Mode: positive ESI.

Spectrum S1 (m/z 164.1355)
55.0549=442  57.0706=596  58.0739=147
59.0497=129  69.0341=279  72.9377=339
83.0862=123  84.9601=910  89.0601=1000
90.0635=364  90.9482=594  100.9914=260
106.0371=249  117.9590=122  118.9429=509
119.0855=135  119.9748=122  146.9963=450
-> Tentative composition C8H19O3+. What was isolated is the M+1 isotope of that ion. Eluted at 41 s.

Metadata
The study covers: Bacteria, Fungi
Instrument: Q Exactive Plus
Material: building material coupon swab
Setting: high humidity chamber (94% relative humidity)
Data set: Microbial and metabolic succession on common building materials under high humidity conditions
